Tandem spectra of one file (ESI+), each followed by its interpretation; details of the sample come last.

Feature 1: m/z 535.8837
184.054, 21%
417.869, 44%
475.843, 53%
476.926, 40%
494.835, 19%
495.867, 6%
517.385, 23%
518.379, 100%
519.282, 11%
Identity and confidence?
Reads as inorganic or metal-containing ion. This scan alone may not settle the call. Estimated probability 0.78. Eluted at 8.5 min.

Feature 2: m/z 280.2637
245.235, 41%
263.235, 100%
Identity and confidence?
Composition C18H34NO+; not identified further. This scan alone may not settle the call. Eluted at 8.5 min.

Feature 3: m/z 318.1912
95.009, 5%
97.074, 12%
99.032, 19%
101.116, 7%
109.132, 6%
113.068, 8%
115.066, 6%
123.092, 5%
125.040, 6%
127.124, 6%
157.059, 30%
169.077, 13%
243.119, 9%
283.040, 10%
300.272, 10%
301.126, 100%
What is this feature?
Composition C15H28NO6+; not identified further. This scan alone may not settle the call. Much of the strong signal is not assigned to this ion. Eluted at 8.5 min.

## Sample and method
MS platform: LTQ Velos ETD
Run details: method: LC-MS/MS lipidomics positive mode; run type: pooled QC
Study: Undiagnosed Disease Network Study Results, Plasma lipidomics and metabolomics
